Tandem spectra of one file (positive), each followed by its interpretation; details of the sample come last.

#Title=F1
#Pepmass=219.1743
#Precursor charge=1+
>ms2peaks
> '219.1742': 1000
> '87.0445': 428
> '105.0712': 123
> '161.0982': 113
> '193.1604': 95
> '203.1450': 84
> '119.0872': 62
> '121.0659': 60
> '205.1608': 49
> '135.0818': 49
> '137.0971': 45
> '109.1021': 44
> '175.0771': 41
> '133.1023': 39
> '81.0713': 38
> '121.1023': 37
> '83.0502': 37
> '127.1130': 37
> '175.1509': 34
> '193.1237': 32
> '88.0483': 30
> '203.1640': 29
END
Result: Ion formula probably C15H23O+. The call may need more than this one scan. Retention 0.2 min.

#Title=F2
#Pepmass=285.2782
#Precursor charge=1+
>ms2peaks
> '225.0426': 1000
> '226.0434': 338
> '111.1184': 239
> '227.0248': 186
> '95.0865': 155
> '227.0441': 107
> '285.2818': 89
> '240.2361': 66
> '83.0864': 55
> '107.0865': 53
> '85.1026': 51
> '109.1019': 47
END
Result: Ion formula C18H37O2+; adduct and structure open. Some main peaks are unassigned, so the spectrum may be mixed. Retention 0.2 min.

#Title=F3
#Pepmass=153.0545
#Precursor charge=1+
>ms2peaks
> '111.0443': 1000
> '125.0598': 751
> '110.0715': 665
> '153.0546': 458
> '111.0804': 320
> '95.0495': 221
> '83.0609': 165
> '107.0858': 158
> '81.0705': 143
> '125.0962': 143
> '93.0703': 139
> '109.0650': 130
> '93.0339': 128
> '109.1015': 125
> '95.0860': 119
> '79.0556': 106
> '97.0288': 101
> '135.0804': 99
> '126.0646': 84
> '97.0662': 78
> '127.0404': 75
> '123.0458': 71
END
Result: Likely formula C8H8O3 ([M+H]+, ion C8H9O3+). Retention 0.4 min.
Peak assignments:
  153.0546 C8H9O3+ (precursor)
  125.0598 C7H9O2+ (loss of CO)
  111.0443 C6H7O2+ (loss of C2H2O)
  109.0650 C7H9O+ (loss of CO2)
  97.0288 C5H5O2+ (loss of C3H4O)
  95.0495 C6H7O+ (loss of C2H2O2)
  93.0339 C6H5O+ (loss of C2H4O2)
  81.0705 C6H9+ (loss of C2O3)
Structure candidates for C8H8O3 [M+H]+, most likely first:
  Vanillin, COc1cc(C=O)ccc1O (0.12)
  other (0.88)

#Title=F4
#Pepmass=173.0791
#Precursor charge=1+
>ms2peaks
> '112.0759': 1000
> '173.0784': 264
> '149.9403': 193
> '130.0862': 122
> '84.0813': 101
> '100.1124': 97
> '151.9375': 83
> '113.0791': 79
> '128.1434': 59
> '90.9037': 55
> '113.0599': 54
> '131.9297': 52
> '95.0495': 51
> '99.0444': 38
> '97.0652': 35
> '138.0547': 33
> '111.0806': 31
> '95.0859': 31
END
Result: Fragments with one fitting formula: 113.0599 C6H9O2+. Retention 0.5 min.

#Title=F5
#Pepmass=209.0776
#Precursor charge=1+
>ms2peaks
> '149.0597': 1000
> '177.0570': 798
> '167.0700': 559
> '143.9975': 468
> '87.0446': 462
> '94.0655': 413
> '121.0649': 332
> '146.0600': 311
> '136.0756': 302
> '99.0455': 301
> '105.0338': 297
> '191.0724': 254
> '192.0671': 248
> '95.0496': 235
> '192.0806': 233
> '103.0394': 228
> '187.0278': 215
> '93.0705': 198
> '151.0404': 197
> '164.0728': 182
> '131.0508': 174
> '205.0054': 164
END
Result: Fragments with one fitting formula: 136.0756 C8H10NO+, 103.0394 C4H7O3+, 95.0496 C6H7O+, 93.0705 C7H9+, 87.0446 C4H7O2+. Retention 0.5 min.

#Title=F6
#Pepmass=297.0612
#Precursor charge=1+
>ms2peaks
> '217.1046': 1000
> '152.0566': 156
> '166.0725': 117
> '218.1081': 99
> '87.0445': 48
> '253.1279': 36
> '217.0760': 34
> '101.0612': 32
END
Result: Precursor loses SO3 to 217.1046. Fragments with one fitting formula: 166.0725 C6H8N5O+. Candidate ion formulas, none certain: C14H17O3S2+ (score 0.10, explains 28%). Retention 0.6 min.

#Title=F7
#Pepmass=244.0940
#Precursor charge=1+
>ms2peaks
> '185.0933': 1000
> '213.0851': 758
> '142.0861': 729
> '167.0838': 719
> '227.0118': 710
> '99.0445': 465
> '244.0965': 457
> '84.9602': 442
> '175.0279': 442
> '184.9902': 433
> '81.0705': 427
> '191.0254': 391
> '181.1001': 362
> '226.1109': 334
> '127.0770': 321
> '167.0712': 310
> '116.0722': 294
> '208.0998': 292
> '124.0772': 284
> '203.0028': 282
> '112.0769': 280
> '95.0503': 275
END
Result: Fragments with one fitting formula: 167.0712 C9H11O3+, 99.0445 C5H7O2+, 81.0705 C6H9+. Retention 0.6 min.

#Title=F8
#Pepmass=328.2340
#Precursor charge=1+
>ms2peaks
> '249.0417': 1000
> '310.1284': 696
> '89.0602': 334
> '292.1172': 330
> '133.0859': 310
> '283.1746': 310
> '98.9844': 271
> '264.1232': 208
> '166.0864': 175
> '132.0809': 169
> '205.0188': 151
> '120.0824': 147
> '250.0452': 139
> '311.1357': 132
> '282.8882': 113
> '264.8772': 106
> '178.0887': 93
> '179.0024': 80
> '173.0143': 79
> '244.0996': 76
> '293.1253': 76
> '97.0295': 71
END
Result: Ion formula probably C14H34NO7+. This scan alone may not settle the call. Some main peaks are unassigned, so the spectrum may be mixed. Retention 0.6 min.

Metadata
Organism listed for the study: Bike
Acquired on: Q Exactive
Study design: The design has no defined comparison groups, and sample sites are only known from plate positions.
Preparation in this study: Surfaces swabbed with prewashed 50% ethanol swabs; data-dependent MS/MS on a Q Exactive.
Setting: bike and helmet surfaces
Extract: 50% ethanol swab
Material: swab of bike, helmet or lock surface
Title: Wide MS Course Human Habitat Group 1
Accession: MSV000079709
